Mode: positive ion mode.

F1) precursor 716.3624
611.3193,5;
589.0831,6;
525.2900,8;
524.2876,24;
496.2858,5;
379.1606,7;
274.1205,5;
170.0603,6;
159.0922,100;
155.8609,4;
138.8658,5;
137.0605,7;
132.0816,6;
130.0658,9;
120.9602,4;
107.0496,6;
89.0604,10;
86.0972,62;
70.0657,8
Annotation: Tentative composition C34H50N7O10+. Estimated probability 0.51. Retention time: 12.0 min.
Peak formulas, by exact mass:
- 524.2876 C27H42NO9+
- 274.1205 C14H16N3O3+
- 170.0603 C11H8NO+
- 159.0922 C10H11N2+
- 137.0605 C8H9O2+
- 132.0816 C9H10N+
- 130.0658 C9H8N+
- 107.0496 C7H7O+
- 86.0972 C5H12N+
- 70.0657 C4H8N+

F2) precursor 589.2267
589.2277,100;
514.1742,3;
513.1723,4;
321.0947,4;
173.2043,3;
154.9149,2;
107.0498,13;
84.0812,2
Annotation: Small ions: 107.0498 C7H7O+, 84.0812 C5H10N+. Possible markers: 84.0812 (lysine or pipecolate immonium). Retention time: 12.0 min.

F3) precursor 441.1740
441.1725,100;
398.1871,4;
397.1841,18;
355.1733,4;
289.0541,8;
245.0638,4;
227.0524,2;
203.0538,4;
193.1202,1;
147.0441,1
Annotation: Unassigned. Retention time: 12.0 min.

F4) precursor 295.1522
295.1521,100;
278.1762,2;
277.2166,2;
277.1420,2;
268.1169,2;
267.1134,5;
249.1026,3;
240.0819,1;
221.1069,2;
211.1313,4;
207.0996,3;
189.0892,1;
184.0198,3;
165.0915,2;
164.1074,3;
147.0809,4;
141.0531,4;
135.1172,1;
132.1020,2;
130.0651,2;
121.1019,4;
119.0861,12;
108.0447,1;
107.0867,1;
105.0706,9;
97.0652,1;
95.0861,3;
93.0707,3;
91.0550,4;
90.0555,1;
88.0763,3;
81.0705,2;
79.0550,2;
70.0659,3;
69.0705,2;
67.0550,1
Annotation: Losses from the precursor: H2O to 277.1420. Small ions: 135.1172 C10H15+, 121.1019 C9H13+, 119.0861 C9H11+, 108.0447 C6H6NO+, 105.0706 C8H9+, 97.0652 C6H9O+, 95.0861 C7H11+, 93.0707 C7H9+, 91.0550 C7H7+, 90.0555 C3H8NO2+, 88.0763 C4H10NO+, 81.0705 C6H9+, 79.0550 C6H7+, 70.0659 C4H8N+, 69.0705 C5H9+, 67.0550 C5H7+. Possible markers: 91.0550 (benzyl or tropylium), 70.0659 (proline immonium). Retention time: 12.0 min.

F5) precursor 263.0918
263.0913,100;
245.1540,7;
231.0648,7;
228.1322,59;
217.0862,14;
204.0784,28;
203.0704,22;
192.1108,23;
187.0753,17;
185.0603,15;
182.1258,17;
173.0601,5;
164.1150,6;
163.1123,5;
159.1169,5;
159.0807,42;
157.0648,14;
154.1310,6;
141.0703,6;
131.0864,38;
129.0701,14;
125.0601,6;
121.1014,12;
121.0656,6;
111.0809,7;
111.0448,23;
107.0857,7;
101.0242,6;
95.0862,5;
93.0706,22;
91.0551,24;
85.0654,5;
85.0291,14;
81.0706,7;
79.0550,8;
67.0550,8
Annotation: Tentative composition C14H15O5+. Estimated probability 0.65. Retention time: 12.0 min.
Peak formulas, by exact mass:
- 263.0913 C14H15O5+ precursor
- 217.0862 C13H13O3+ (CH2O2 lost)
- 204.0784 C12H12O3+•
- 185.0603 C12H9O2+ (C2H6O3 lost)
- 173.0601 C11H9O2+ (C3H6O3 lost)
- 163.1123 C11H15O+ (C3O4 lost)
- 159.0807 C11H11O+
- 157.0648 C11H9O+
- 141.0703 C11H9+
- 131.0864 C10H11+
- 129.0701 C10H9+
- 125.0601 C7H9O2+
- 121.0656 C8H9O+
- 111.0809 C7H11O+
- 111.0448 C6H7O2+
- 107.0857 C8H11+
- 101.0242 C4H5O3+
- 95.0862 C7H11+
- 93.0706 C7H9+
- 91.0551 C7H7+
- 85.0654 C5H9O+
- 85.0291 C4H5O2+
- 81.0706 C6H9+
- 79.0550 C6H7+
- 67.0550 C5H7+

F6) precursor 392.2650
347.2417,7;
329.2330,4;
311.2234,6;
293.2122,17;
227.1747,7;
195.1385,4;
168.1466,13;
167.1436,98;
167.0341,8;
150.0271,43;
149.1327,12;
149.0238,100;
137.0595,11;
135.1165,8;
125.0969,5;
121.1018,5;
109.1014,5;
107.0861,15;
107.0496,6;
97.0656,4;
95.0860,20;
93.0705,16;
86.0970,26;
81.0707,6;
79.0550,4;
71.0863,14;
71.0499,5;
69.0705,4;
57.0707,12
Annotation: Tentative composition C19H38NO7+. The call may need more than this one scan. Estimated probability 0.72. Retention time: 12.0 min.
Peak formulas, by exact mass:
- 311.2234 C18H31O4+ (CH7NO3 lost)
- 293.2122 C18H29O3+ (CH9NO4 lost)
- 195.1385 C12H19O2+
- 167.1436 C11H19O+
- 167.0341 C8H7O4+
- 149.1327 C11H17+
- 149.0238 C8H5O3+
- 137.0595 C8H9O2+
- 125.0969 C8H13O+
- 121.1018 C9H13+
- 109.1014 C8H13+
- 107.0861 C8H11+
- 107.0496 C7H7O+
- 97.0656 C6H9O+
- 95.0860 C7H11+
- 93.0705 C7H9+
- 81.0707 C6H9+
- 79.0550 C6H7+
- 71.0863 C5H11+
- 71.0499 C4H7O+
- 69.0705 C5H9+
- 57.0707 C4H9+

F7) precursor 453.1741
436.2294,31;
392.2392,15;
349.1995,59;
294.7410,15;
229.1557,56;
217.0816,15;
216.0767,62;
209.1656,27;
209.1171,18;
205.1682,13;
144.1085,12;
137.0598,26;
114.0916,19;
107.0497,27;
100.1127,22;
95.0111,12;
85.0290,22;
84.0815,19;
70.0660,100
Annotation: Small ions: 114.0916 C6H12NO+, 107.0497 C7H7O+, 100.1127 C6H14N+, 85.0290 C4H5O2+, 84.0815 C5H10N+, 70.0660 C4H8N+. Possible markers: 84.0815 (lysine or pipecolate immonium), 70.0660 (proline immonium). Retention time: 12.0 min.

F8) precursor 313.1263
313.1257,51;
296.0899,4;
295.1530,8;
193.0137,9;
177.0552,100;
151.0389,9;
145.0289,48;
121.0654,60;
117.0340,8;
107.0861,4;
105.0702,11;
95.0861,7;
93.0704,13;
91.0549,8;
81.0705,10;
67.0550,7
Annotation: Tentative composition C13H22NaO7+. This ion alone may not settle the call. Estimated probability 0.89. Retention time: 12.0 min.
Peak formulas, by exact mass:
- 313.1257 C13H22NaO7+ precursor
- 177.0552 C10H9O3+
- 151.0389 C8H7O3+
- 145.0289 C9H5O2+
- 121.0654 C8H9O+
- 117.0340 C8H5O+
- 107.0861 C8H11+
- 105.0702 C8H9+
- 95.0861 C7H11+
- 93.0704 C7H9+
- 91.0549 C7H7+
- 81.0705 C6H9+
- 67.0550 C5H7+

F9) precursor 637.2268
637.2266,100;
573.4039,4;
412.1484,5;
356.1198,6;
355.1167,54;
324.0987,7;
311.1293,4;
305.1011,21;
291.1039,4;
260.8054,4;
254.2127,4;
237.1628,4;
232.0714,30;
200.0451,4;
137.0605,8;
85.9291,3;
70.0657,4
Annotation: C32H38NaO12+; most likely C32H38O12 as [M+Na]+. No structure assigned. Estimated probability 0.78. Retention time: 12.0 min.
Peak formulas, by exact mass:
- 637.2266 C32H38NaO12+ precursor
- 355.1167 C18H20NaO6+
- 324.0987 C17H17NaO5+•
- 311.1293 C19H19O4+
- 305.1011 C14H18NaO6+
- 291.1039 C19H15O3+
- 232.0714 C11H13NaO4+•
- 137.0605 C8H9O2+

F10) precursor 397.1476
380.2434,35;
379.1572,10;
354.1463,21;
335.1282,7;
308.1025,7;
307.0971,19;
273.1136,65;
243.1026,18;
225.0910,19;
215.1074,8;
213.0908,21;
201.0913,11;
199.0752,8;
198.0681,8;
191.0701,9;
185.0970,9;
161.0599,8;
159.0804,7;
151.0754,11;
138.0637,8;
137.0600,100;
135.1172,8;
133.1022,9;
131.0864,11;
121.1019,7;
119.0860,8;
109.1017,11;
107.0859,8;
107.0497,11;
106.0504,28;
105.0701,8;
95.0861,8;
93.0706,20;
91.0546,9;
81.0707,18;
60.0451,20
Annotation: Small ions: 135.1172 C10H15+, 133.1022 C10H13+, 131.0864 C10H11+, 121.1019 C9H13+, 119.0860 C9H11+, 109.1017 C8H13+, 107.0859 C8H11+, 107.0497 C7H7O+, 106.0504 C3H8NO3+, 105.0701 C8H9+, 95.0861 C7H11+, 93.0706 C7H9+, 91.0546 C7H7+, 81.0707 C6H9+, 60.0451 C2H6NO+. Retention time: 12.0 min.

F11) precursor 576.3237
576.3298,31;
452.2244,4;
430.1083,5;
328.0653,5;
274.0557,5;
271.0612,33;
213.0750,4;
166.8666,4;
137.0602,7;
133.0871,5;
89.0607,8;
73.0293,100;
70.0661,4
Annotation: C24H50NO14+; most likely C24H46O14 as [M+NH4]+. No structure assigned. This scan alone may not settle the call. Estimated probability 0.71. Retention time: 12.0 min.
Peak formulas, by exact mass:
- 576.3298 C24H50NO14+ precursor
- 271.0612 C15H11O5+
- 137.0602 C8H9O2+
- 133.0871 C6H13O3+
- 89.0607 C4H9O2+
- 73.0293 C3H5O2+
Structure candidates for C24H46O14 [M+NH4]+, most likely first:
- O=COCCOCCOCCOCCOCCOCCOCCOCCOCCOCCOCCOC=O (in silico) (0.09)
- O=C(O)CCOCCOCCOCCOCCOCCOCCOCCOCCOCCOCCC(=O)O (0.08)
- something else (0.83)

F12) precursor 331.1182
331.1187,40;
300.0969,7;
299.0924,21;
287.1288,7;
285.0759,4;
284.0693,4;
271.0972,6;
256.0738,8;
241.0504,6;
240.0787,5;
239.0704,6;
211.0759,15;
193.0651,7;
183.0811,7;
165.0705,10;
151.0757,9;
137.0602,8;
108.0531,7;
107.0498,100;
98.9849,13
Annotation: C18H19O6+; most likely C18H18O6 as [M+H]+. No structure assigned. Estimated probability 0.77. Retention time: 12.0 min.
Peak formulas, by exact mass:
- 331.1187 C18H19O6+ precursor
- 299.0924 C17H15O5+ (CH4O lost)
- 287.1288 C17H19O4+ (CO2 lost)
- 271.0972 C16H15O4+ (C2H4O2 lost)
- 241.0504 C14H9O4+ (C4H10O2 lost)
- 211.0759 C14H11O2+
- 193.0651 C14H9O+
- 183.0811 C13H11O+
- 165.0705 C13H9+
- 151.0757 C9H11O2+
- 137.0602 C8H9O2+
- 107.0498 C7H7O+

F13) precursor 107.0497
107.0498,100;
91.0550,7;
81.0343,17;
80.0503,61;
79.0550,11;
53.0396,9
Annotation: Ion formula C7H7O+; adduct and structure open. Retention time: 12.1 min.

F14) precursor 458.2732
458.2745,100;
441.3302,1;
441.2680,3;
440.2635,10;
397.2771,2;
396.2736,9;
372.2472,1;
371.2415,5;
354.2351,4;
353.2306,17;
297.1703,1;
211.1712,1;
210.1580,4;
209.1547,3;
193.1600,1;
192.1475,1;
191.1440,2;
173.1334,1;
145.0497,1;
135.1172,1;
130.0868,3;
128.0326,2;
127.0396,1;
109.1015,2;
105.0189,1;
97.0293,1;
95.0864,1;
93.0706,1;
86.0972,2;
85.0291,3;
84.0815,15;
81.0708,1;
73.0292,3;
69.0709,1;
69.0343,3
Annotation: C21H41NNaO8+; most likely C21H41NO8 as [M+Na]+. No structure assigned. Estimated probability 0.93. Retention time: 12.1 min.
Peak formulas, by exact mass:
- 458.2745 C21H41NNaO8+ precursor
- 440.2635 C21H39NNaO7+ (H2O lost)
- 396.2736 C20H39NNaO5+ (CH2O3 lost)
- 371.2415 C18H36NaO6+ (C3H5NO2 lost)
- 211.1712 C13H23O2+
- 209.1547 C13H21O2+
- 193.1600 C13H21O+
- 191.1440 C13H19O+
- 173.1334 C13H17+
- 145.0497 C6H9O4+
- 135.1172 C10H15+
- 130.0868 C6H12NO2+
- 128.0326 C3H7NNaO3+
- 127.0396 C6H7O3+
- 109.1015 C8H13+
- 105.0189 C3H5O4+
- 97.0293 C5H5O2+
- 95.0864 C7H11+
- 93.0706 C7H9+
- 86.0972 C5H12N+
- 85.0291 C4H5O2+
- 84.0815 C5H10N+
- 81.0708 C6H9+
- 73.0292 C3H5O2+
- 69.0709 C5H9+
- 69.0343 C4H5O+

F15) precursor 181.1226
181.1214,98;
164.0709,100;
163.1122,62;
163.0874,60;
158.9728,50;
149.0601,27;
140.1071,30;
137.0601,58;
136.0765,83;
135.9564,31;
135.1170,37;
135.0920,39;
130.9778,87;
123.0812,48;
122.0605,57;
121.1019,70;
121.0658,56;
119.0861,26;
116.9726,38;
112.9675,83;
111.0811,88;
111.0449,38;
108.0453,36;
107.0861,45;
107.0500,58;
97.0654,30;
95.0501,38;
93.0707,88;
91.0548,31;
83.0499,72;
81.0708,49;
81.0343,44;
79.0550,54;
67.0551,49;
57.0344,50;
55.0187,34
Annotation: Losses from the precursor: H2O to 163.1122, CH2O2 to 135.1170, C2H4O2 to 121.1019. Small ions: 163.1122 C11H15O+, 136.0765 C8H10NO+, 135.0920 C8H11N2+, 123.0812 C8H11O+, 122.0605 C7H8NO+, 121.1019 C9H13+, 121.0658 C8H9O+, 119.0861 C9H11+, 111.0811 C7H11O+, 111.0449 C6H7O2+, 108.0453 C6H6NO+, 107.0861 C8H11+, 107.0500 C7H7O+, 97.0654 C6H9O+, 95.0501 C6H7O+, 93.0707 C7H9+, 91.0548 C7H7+, 83.0499 C5H7O+, 81.0708 C6H9+, 81.0343 C5H5O+, 79.0550 C6H7+, 67.0551 C5H7+. Possible markers: 136.0765 (tyrosine immonium), 91.0548 (benzyl or tropylium). Retention time: 12.1 min.

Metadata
Organism or sample type: Cyrtopodium glutiniferum
Mass spectrometer: Q Exactive Plus
Preparation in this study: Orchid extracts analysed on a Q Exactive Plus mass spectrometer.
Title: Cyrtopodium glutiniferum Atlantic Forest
